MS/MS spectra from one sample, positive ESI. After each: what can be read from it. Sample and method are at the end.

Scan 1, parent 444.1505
255.1018 (26, C16H15O3+), 299.0912 (36, C17H15O5+), 317.1027 (49, C17H17O6+), 327.0862 (37, C18H15O6+), 345.0978 (64, C18H17O7+ loss of CH9NO4), 363.0709 (33, C17H15O9+ loss of C2H11NO2), 363.1096 (55), 373.0922 (27, C19H17O8+ loss of H9NO3), 381.1246 (35), 391.0642 (29), 391.1044 (84), 409.0734 (39), 409.1189 (100), 427.1315 (53)
Interpretation: C19H26NO11+; most likely C19H22O11 as [M+NH4]+. No structure assigned. (p = 0.94). Retention time: 0.8 min.

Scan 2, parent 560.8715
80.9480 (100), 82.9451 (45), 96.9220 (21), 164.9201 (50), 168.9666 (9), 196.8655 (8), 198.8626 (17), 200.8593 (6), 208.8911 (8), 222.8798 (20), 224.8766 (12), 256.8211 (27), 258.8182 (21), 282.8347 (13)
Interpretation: Reads as inorganic or metal-containing ion. (p = 0.80). Retention time: 0.6 min.

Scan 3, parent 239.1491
84.0810 (9), 89.0598 (100, C4H9O2+ (piece *CCOCCO)), 105.0335 (6, C7H5O+), 115.0392 (5, C5H7O3+), 126.0915 (2), 128.1435 (11), 133.0860 (42, C6H13O3+ (piece *CCOCCOCCO)), 151.0965 (3), 163.0753 (5), 177.1137 (3), 193.0984 (4), 194.0810 (3), 221.0927 (7), 221.1290 (5)
Interpretation: Likely pentaethylene glycol, OCCOCCOCCOCCOCCO (C10H22O6, [M+H]+). (p = 0.82). Retention time: 0.7 min.
Candidates for C10H22O6 [M+H]+, with the chance of each: pentaethylene glycol, OCCOCCOCCOCCOCCO, p=0.82; not listed, p=0.18

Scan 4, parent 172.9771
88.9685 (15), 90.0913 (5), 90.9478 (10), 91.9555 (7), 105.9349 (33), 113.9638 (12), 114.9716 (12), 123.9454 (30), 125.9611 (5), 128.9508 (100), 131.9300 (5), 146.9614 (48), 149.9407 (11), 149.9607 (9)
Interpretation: Reads as inorganic or metal-containing ion. (p = 0.80). Retention time: 0.8 min.

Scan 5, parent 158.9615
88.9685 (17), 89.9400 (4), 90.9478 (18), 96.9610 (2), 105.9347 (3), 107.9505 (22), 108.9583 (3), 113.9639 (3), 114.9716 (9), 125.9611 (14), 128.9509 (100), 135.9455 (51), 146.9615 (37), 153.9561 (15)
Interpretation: Reads as inorganic or metal-containing ion. (p = 0.80). Retention time: 0.5 min.

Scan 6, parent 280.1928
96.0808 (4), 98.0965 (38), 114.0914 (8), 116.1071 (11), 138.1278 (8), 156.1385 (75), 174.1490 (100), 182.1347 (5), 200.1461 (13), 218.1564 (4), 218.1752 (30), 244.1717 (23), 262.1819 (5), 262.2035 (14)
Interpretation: Ion formula probably C13H28NO5+. What was isolated is the M+2 isotope of that ion. (p = 0.52). Retention time: 0.8 min.

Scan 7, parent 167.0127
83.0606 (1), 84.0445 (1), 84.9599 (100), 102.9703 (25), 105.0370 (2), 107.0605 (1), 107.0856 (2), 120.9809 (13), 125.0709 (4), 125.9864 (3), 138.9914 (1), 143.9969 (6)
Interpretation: Reads as inorganic or metal-containing ion. (p = 0.80). Retention time: 0.6 min.

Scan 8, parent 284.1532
98.0965 (12, C6H12N+), 100.1120 (3, C6H14N+), 112.1121 (2, C7H14N+), 116.1070 (4, C6H14NO+), 142.1229 (7, C8H16NO+), 156.1386 (8, C9H18NO+), 160.1332 (6, C8H18NO2+), 174.1490 (3, C9H20NO2+), 208.1004 (21, C8H18NO3S+ loss of C3H8O2), 248.1036 (2), 248.1320 (3, C11H22NO3S+ loss of 2 H2O), 266.1156 (2), 266.1424 (32, C11H24NO4S+ loss of H2O), 284.1528 (100, C11H26NO5S+ (precursor))
Interpretation: Ion formula probably C11H26NO5S+. (p = 0.88). Retention time: 0.9 min.

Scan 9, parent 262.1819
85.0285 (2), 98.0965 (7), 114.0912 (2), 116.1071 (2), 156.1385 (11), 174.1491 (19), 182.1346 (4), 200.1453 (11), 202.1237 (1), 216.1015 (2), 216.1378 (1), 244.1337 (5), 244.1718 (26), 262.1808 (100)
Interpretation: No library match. Formula: undetermined. Precursor loses H2O to 244.1718. Low-mass fragments fit 174.1491 C9H20NO2+, 156.1385 C9H18NO+, 116.1071 C6H14NO+, 114.0912 C6H12NO+, 98.0965 C6H12N+, 85.0285 C4H5O2+. Retention time: 0.7 min.

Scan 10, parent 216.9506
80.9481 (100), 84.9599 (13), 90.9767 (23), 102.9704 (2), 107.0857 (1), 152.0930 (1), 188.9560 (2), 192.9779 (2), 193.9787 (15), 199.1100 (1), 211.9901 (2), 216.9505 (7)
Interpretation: Reads as inorganic or metal-containing ion. (p = 0.80). Retention time: 0.6 min.

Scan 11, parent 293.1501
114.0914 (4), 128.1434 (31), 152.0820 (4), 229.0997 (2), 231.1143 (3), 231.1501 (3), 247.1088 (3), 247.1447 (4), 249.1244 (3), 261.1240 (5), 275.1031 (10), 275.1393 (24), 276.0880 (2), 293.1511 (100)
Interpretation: Ion formula probably C15H21N2O4+. Retention time: 0.7 min.

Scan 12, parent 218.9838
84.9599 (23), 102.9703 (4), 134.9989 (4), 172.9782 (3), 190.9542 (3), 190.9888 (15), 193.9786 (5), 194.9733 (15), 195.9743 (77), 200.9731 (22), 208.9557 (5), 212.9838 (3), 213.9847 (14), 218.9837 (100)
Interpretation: Reads as inorganic or metal-containing ion. (p = 0.80). Retention time: 0.6 min.

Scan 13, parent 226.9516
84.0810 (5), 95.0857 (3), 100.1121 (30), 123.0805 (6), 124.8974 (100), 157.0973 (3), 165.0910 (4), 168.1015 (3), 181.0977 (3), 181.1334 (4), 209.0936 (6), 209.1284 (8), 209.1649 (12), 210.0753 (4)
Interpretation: Reads as salt cluster ion (C3H3O6Na4+). This scan alone may not settle the call. (p = 0.95). Retention time: 0.6 min.

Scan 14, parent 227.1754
81.0702 (6, C6H9+), 83.0857 (7, C6H11+), 93.0700 (5, C7H9+), 95.0856 (5, C7H11+), 97.0651 (3), 100.1121 (100, C6H14N+), 107.0857 (6, C8H11+), 121.1011 (5), 125.0600 (4), 135.0808 (4, C9H11O+ loss of C3H12N2O), 139.0756 (4, C8H11O2+ loss of C4H12N2), 181.0861 (4), 209.1654 (34, C12H21N2O+ loss of H2O), 227.1757 (57, C12H23N2O2+ (precursor))
Interpretation: Composition C12H23N2O2+; not identified further. This scan alone may not settle the call. (p = 0.95). Retention time: 0.3 min.

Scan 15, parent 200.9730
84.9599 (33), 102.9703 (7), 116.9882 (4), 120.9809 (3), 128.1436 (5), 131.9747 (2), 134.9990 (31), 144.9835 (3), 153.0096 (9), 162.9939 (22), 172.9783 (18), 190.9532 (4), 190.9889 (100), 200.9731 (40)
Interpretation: Reads as calcium adduct ion (CaC8H3NO3+). (p = 0.93). Retention time: 0.6 min.

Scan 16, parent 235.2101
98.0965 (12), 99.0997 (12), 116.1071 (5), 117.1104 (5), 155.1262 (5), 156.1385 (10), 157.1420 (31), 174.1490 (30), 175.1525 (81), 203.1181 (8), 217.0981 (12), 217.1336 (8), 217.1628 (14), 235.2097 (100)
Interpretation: Composition C12H28NO3+; not identified further. What was isolated is the M+1 isotope of that ion. Retention time: 0.7 min.

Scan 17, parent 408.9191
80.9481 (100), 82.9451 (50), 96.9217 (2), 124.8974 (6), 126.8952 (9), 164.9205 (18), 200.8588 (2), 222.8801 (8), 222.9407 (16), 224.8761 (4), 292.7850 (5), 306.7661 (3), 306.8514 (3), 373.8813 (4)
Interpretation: Reads as inorganic or metal-containing ion. (p = 0.80). Retention time: 0.6 min.

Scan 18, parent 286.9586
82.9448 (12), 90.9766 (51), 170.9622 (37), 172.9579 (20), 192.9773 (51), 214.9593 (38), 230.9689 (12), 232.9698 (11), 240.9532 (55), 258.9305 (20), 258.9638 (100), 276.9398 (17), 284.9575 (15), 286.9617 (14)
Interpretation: Reads as inorganic or metal-containing ion. (p = 0.80). Retention time: 0.6 min.

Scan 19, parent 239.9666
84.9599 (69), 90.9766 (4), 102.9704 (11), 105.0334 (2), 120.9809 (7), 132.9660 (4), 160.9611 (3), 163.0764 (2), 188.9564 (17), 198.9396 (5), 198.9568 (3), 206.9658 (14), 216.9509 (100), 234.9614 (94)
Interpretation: Reads as inorganic or metal-containing ion. (p = 0.80). Retention time: 0.6 min.

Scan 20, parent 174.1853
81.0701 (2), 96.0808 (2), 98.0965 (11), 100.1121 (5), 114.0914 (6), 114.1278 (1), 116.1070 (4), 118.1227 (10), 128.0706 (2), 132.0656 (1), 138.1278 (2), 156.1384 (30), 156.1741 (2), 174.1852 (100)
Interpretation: C10H24NO+; most likely C10H23NO as [M+H]+. No structure assigned. Retention time: 0.9 min.

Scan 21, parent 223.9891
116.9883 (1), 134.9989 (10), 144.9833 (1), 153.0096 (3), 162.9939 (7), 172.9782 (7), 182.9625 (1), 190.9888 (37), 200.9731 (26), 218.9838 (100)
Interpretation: Reads as metal adduct ion. (p = 0.58). Retention time: 0.6 min.

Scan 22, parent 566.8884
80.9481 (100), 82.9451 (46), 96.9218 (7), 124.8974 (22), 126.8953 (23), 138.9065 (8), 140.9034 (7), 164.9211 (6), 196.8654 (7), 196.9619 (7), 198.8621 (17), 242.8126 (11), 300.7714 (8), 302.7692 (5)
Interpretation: Reads as inorganic or metal-containing ion. (p = 0.80). Retention time: 0.6 min.

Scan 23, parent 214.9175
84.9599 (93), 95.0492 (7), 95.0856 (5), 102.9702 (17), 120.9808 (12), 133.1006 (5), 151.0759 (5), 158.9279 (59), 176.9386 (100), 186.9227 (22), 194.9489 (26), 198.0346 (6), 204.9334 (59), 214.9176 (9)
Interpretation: Reads as inorganic or metal-containing ion. (p = 0.80). Retention time: 0.6 min.

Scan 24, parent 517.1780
84.0446 (55, C4H6NO+), 102.0551 (36, C4H8NO2+), 130.0500 (100, C5H8NO3+), 147.0765 (36, C5H11N2O3+), 150.0550 (27, C8H8NO2+), 168.0657 (89, C8H10NO3+), 195.0765 (21, C9H11N2O3+), 196.0605 (46, C9H10NO4+), 213.0872 (51, C9H13N2O4+), 241.0821 (50, C10H13N2O5+), 259.0927 (60, C10H15N2O6+), 325.1031 (16, C14H17N2O7+), 453.1620 (19, C19H25N4O9+ loss of CH2O2 + H2O), 471.1727 (31, C19H27N4O10+ loss of CH2O2)
Interpretation: Ion formula probably C20H29N4O12+. (p = 0.80). Retention time: 0.9 min.

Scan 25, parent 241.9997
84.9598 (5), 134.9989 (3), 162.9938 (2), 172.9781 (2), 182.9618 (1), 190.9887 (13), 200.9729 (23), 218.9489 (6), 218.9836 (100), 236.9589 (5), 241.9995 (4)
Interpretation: Reads as inorganic or metal-containing ion. (p = 0.80). Retention time: 0.6 min.

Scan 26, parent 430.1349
303.0865 (38, C16H15O6+), 313.1068 (29), 321.0980 (26, C16H17O7+), 331.0815 (66, C17H15O7+ loss of CH9NO4), 331.1184 (44), 349.0924 (72, C17H17O8+ loss of CH7NO3), 349.1289 (34), 359.1151 (34), 367.1041 (48), 377.0831 (81), 377.1297 (55), 395.0950 (100), 395.1373 (38), 413.1076 (45, C18H21O11+ loss of NH3)
Interpretation: C18H24NO11+; most likely C18H20O11 as [M+NH4]+. No structure assigned. (p = 0.94). Retention time: 0.7 min.

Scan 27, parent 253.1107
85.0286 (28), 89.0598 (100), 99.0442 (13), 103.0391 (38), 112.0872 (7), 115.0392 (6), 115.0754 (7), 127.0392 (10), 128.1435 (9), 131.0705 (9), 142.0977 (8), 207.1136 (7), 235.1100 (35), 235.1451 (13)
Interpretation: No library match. Formula: undetermined. Low-mass fragments fit 142.0977 C6H12N3O+, 131.0705 C6H11O3+, 115.0754 C6H11O2+, 112.0872 C5H10N3+, 103.0391 C4H7O3+, 89.0598 C4H9O2+. Often a marker: 89.0598 (polyethylene glycol unit); isomers are possible. Retention time: 0.7 min.

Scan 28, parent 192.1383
81.0701 (3), 91.0542 (3), 98.0965 (34, C6H12N+ loss of C6H6O), 100.0758 (6, C5H10NO+ loss of C7H8), 109.0650 (4), 114.0914 (22, C6H12NO+ loss of C6H6), 116.1070 (17, C6H14NO+ loss of C6H4), 119.0492 (100, C8H7O+ loss of C4H11N), 130.1228 (7), 138.1277 (3), 156.1385 (25), 174.0897 (3), 174.1491 (94), 192.1378 (79, C12H18NO+ (precursor))
Interpretation: [M+H]+ of C12H17NO; a weak lead is DEET, CCN(CC)C(=O)c1cccc(C)c1 or something close to it. (p = 0.60). Retention time: 0.9 min.
Candidates for C12H17NO [M+H]+, with the chance of each: DEET, CCN(CC)C(=O)c1cccc(C)c1, p=0.40; N,N-diethyl-4-methylbenzamide, CCN(CC)C(=O)c1ccc(C)cc1, p=0.08; not listed, p=0.52

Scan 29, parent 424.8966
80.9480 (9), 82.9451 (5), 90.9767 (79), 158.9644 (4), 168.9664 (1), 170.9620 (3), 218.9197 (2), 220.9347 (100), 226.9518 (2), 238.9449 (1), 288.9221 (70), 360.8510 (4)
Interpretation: Reads as inorganic or metal-containing ion. This scan alone may not settle the call. (p = 0.78). Retention time: 0.6 min.

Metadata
Source given for the study: environmental samples
Instrument: Q Exactive
Study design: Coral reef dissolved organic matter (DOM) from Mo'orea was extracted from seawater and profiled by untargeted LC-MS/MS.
Material: seawater DOM (PPL extract)
Method: Q Exactive LC-MS/MS, PPL extract
Setting: coral reef, Mo'orea
Project: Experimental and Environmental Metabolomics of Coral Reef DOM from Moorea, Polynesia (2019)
